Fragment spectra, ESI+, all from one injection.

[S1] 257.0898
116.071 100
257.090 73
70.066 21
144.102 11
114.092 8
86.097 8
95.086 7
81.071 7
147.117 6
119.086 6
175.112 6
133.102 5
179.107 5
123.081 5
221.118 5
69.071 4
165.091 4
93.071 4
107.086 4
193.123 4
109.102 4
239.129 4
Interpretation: Mass differences fit C2H8NO4P to 116.071. By mass alone: 133.102 C10H13+, 119.086 C9H11+, 116.071 C5H10NO2+, 114.092 C6H12NO+, 95.086 C7H11+, 86.097 C5H12N+, 81.071 C6H9+, 70.066 C4H8N+. Retention time: 674 s.

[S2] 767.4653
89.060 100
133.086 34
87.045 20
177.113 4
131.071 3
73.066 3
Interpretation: [M+H]+ of C34H70O18, probably HO-PEG17-OH, OCCOCCOCCOCCOCCOCCOCCOCCOCCOCCOCCOCCOCCOCCOCCOCCOCCO. Class: Organooxygen compounds. Confidence 0.80. Retention time: 674 s.
Fragment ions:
- 87.045 C4H7O2+
- 89.060 C4H9O2+ from *CCOCCO
- 133.086 C6H13O3+ from *CCOCCOCCO
Candidates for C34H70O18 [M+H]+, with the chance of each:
- HO-PEG17-OH, OCCOCCOCCOCCOCCOCCOCCOCCOCCOCCOCCOCCOCCOCCOCCOCCOCCO 0.80
- not listed 0.20

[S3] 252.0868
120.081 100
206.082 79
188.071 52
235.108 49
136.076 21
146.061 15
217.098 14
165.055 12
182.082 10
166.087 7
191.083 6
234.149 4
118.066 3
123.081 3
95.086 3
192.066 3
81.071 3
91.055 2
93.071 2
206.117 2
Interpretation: [M+H]+ of C12H13NO5, probably n-carboxyacetyl-d-phenylalanine, O=C(O)CC(=O)NC(Cc1ccccc1)C(=O)O. Class: Carboxylic acids and derivatives. Confidence 0.72. Retention time: 676 s.
Fragment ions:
- 120.081 C8H10N+ phenylalanine immonium
- 136.076 C8H10NO+
- 146.061 C9H8NO+
- 165.055 C9H9O3+ (loss of C3H5NO2)
- 166.087 C9H12NO2+ from *NC(Cc1ccccc1)C(=O)O
- 182.082 C9H12NO3+ (loss of C3H2O2)
- 188.071 C11H10NO2+ (loss of CH2O2 + H2O)
- 206.082 C11H12NO3+ (loss of CH2O2)
Candidates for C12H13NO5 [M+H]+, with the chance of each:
- n-carboxyacetyl-d-phenylalanine, O=C(O)CC(=O)NC(Cc1ccccc1)C(=O)O 0.72
- not listed 0.28

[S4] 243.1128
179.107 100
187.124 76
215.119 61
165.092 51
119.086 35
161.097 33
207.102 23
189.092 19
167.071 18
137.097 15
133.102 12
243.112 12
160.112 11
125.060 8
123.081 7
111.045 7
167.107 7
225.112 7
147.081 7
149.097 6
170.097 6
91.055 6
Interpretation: Ion formula probably C14H15N2O2+. This scan alone may not settle the call. Confidence 0.53. Retention time: 680 s.
Fragment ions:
- 91.055 C7H7+
- 111.045 C6H7O2+
- 119.086 C9H11+
- 123.081 C8H11O+
- 125.060 C7H9O2+
- 133.102 C10H13+
- 147.081 C10H11O+ (loss of C4H4N2O)
- 149.097 C10H13O+ (loss of C4H2N2O)
- 160.112 C11H14N+ (loss of C3HNO2)
- 161.097 C11H13O+ (loss of C3H2N2O)
- 165.092 C10H13O2+ (loss of C4H2N2)
- 170.097 C12H12N+ (loss of C2H3NO2)
- 187.124 C12H15N2+ (loss of C2O2)
- 189.092 C12H13O2+ (loss of C2H2N2)
- 215.119 C13H15N2O+ (loss of CO)
- 243.112 precursor

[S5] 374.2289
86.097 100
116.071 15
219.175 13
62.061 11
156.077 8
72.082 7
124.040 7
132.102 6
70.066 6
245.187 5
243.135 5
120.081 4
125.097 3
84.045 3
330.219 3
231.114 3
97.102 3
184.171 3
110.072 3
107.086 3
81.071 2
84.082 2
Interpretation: Ion formula probably C17H32N3O6+. Confidence 0.57. Retention time: 681 s.
Fragment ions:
- 62.061 C2H8NO+
- 70.066 C4H8N+
- 72.082 C4H10N+
- 86.097 C5H12N+
- 116.071 C5H10NO2+
- 124.040 C6H6NO2+
- 132.102 C6H14NO2+
- 156.077 C6H10N3O2+
- 219.175 C15H23O+
- 243.135 C11H19N2O4+
- 245.187 C12H25N2O3+
Candidates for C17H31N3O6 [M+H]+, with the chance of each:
- Leu-Glu-Ile, CCC(C)C(NC(=O)C(CCC(=O)O)NC(=O)C(N)CC(C)C)C(=O)O 0.09
- Leu-Ile-Glu, CCC(C)C(NC(=O)C(N)CC(C)C)C(=O)NC(CCC(=O)O)C(=O)O 0.06
- Ile-Ile-Glu, CCC(C)C(N)C(=O)NC(C(=O)NC(CCC(=O)O)C(=O)O)C(C)CC 0.06
- Leu-Leu-Glu, CC(C)CC(N)C(=O)NC(CC(C)C)C(=O)NC(CCC(=O)O)C(=O)O 0.06
- Leu-Glu-Leu, CC(C)CC(N)C(=O)NC(CCC(=O)O)C(=O)NC(CC(C)C)C(=O)O 0.03
- not listed 0.70

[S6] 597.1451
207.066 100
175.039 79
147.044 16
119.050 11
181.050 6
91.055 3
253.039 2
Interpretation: Ion formula probably C26H29O16+. Class: Organooxygen compounds. Confidence 0.79. Retention time: 682 s.
Fragment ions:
- 119.050 C8H7O+
- 147.044 C9H7O2+
- 175.039 C10H7O3+
- 181.050 C9H9O4+
- 207.066 C11H11O4+

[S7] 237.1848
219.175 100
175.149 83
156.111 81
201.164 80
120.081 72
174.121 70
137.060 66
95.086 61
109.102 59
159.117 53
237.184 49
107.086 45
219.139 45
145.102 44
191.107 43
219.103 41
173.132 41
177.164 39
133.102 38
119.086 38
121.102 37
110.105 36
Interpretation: Mass differences fit H2O to 219.175, 2 H2O to 201.164, C2H4O2 to 177.164. By mass alone: 133.102 C10H13+, 121.102 C9H13+, 119.086 C9H11+, 109.102 C8H13+, 107.086 C8H11+, 95.086 C7H11+. Retention time: 682 s.

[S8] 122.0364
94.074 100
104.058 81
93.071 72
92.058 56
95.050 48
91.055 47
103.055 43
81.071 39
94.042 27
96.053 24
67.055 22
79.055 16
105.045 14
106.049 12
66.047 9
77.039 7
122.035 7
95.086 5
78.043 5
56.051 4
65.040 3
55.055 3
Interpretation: Mass differences fit CO to 94.042. By mass alone: 77.039 C6H5+, 67.055 C5H7+. Retention time: 683 s.

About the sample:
Source given for the study: C57BL/6
Instrument: Q-Exactive
Study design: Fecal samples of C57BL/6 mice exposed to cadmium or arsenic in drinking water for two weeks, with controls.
Method: nanoLC Q-Exactive positive DDA
Dataset: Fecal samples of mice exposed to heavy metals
